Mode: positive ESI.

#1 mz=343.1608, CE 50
[56.050, 3] [70.065, 100](C4H8N+) [72.080, 14](C4H10N+) [82.065, 3] [83.061, 5](C4H7N2+)
[84.081, 93](C5H10N+) [86.060, 5](C4H8NO+) [95.060, 4](C5H7N2+) [101.107, 3] [110.071, 45](C5H8N3+)
[111.075, 18] [116.071, 17](C5H10NO2+) [127.087, 34](C6H11N2O+) [129.102, 89](C6H13N2O+) [155.082, 10](C7H11N2O2+)
[164.118, 4](C9H14N3+) [165.121, 9] [183.149, 5](C10H19N2O+) [209.141, 4] [210.142, 7]
Call: Ion C14H23N4O6+, likely [M+H]+ of C14H22N4O6; structure open. The spectrum may be mixed. Elutes at 11.3 min.
Candidates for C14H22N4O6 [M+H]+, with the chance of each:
- NCC(=O)N1CCCC1C(=O)NCC(=O)N1CC(O)CC1C(=O)O (0.10)
- NCC(=O)N1CCCC1C(=O)N1CC(O)CC1C(=O)NCC(=O)O (in silico) (0.07)
- none of these (0.83)

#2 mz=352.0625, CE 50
[56.049, 6](C3H6N+) [74.006, 18](C2H4NS+) [74.024, 6](C2H4NO2+) [84.044, 100](C4H6NO+) [111.055, 6](C5H7N2O+)
[120.012, 18](C3H6NO2S+) [122.027, 27](C3H8NO2S+) [122.980, 6] [127.012, 6] [148.005, 12](C4H6NO3S+)
[151.983, 7](C3H6NO2S2+) [177.999, 11](C5H8NO2S2+) [231.043, 50](C8H11N2O4S+) [233.059, 36](C8H13N2O4S+) [289.030, 7](C10H13N2O4S2+)
[314.225, 6]
Call: Ion C11H18N3O6S2+, likely [M+H]+ of C11H17N3O6S2; structure open. Likely class: Carboxylic acids and derivatives. Elutes at 11.6 min.
Candidates, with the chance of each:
- NC(CSSCC(NC(=O)C1CCC(=O)N1)C(=O)O)C(=O)O as [M+H]+ (in silico) (0.14)
- NC(CSSCC(NC(=O)C(N)CCC(=O)O)C(=O)O)C(=O)O as [M+H-H2O]+ (in silico) (0.04)
- none of these (0.82)

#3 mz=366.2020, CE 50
[70.065, 20](C4H8N+) [72.081, 100](C4H10N+) [84.081, 53](C5H10N+) [96.087, 13] [110.072, 13](C5H8N3+)
[366.201, 16](C18H28N3O5+ (precursor))
Call: Ion C18H28N3O5+, likely [M+H]+ of C18H27N3O5; structure open. Elutes at 11.8 min.

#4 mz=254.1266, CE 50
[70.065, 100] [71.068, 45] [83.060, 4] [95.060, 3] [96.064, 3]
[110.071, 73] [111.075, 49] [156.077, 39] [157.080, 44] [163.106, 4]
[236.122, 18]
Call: Low-mass fragments fit 110.071 C5H8N3+, 70.065 C4H8N+. The spectrum may be mixed. Elutes at 12.0 min.

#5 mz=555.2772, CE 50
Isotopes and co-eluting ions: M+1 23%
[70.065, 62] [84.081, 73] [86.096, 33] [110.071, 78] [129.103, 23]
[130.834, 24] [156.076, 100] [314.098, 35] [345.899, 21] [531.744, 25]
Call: Low-mass fragments fit 156.076 C6H10N3O2+, 129.103 C6H13N2O+, 110.071 C5H8N3+, 86.096 C5H12N+, 84.081 C5H10N+, 70.065 C4H8N+. Elutes at 13.4 min.

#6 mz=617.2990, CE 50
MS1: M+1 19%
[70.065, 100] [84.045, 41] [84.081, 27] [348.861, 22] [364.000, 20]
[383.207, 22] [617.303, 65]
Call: Low-mass fragments fit 84.081 C5H10N+, 84.045 C4H6NO+, 70.065 C4H8N+. Elutes at 13.6 min.

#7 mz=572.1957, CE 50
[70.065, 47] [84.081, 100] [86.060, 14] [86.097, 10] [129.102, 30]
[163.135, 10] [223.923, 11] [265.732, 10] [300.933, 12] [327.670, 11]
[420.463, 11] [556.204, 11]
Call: Low-mass fragments fit 129.102 C6H13N2O+, 86.060 C4H8NO+, 84.081 C5H10N+, 70.065 C4H8N+. The spectrum may be mixed. Elutes at 14.4 min.

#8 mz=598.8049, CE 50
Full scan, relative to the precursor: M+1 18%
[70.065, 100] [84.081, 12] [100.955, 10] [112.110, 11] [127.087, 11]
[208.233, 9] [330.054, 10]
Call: Low-mass fragments fit 127.087 C6H11N2O+, 84.081 C5H10N+, 70.065 C4H8N+. Elutes at 14.9 min.

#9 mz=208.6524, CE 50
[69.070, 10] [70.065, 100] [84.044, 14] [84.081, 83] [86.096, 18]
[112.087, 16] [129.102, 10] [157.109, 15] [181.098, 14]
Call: Not annotated. Elutes at 15.6 min.

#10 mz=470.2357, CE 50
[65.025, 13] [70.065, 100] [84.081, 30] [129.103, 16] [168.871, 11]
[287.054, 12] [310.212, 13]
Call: Low-mass fragments fit 84.081 C5H10N+, 70.065 C4H8N+. The spectrum may be mixed. Elutes at 15.6 min.

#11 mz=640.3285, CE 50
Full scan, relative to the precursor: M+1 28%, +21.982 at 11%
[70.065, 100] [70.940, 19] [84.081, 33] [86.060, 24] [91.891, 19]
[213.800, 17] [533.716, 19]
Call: Low-mass fragments fit 86.060 C4H8NO+, 84.081 C5H10N+, 70.065 C4H8N+. Elutes at 15.9 min.

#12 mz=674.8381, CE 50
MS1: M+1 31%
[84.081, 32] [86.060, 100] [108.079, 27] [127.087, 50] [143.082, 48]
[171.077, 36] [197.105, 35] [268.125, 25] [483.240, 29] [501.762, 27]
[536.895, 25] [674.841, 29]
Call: Low-mass fragments fit 86.060 C4H8NO+, 84.081 C5H10N+. Elutes at 16.2 min.

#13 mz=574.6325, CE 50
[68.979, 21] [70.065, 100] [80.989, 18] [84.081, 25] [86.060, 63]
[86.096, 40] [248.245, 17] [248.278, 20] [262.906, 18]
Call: Low-mass fragments fit 86.096 C5H12N+, 86.060 C4H8NO+, 84.081 C5H10N+, 70.065 C4H8N+. The spectrum may be mixed. Elutes at 16.2 min.

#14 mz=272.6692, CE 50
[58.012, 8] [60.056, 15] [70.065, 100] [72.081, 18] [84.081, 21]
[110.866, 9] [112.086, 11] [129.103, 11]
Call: Low-mass fragments fit 72.081 C4H10N+, 70.065 C4H8N+. Elutes at 16.4 min.

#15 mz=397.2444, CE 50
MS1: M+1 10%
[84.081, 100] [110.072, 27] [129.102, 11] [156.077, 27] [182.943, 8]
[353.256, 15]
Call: Low-mass fragments fit 156.077 C6H10N3O2+, 129.102 C6H13N2O+, 110.072 C5H8N3+, 84.081 C5H10N+. Formula candidates: C19H33N4O5+, score 0.27. Elutes at 16.4 min.

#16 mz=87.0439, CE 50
[41.038, 90](C3H5+) [43.018, 63](C2H3O+) [43.054, 59](C3H7+) [44.049, 97] [45.033, 65](C2H5O+)
[87.044, 100](C4H7O2+ (precursor))
Call: Tentative composition C4H7O2+. The spectrum may be mixed. Elutes at 18.0 min.

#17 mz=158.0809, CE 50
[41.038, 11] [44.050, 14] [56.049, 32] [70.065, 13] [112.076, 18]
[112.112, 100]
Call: Ion C7H12NO3+, likely [M+H]+ of C7H11NO3; structure open. The spectrum may be mixed. Elutes at 18.5 min.

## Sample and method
Sample origin: Escherichia coli
Instrument: Thermo Orbitrap Exploris 240
Strain: clinical isolate
Material: culture supernatant
Dose: 4x MIC
Time: 2 h
Title: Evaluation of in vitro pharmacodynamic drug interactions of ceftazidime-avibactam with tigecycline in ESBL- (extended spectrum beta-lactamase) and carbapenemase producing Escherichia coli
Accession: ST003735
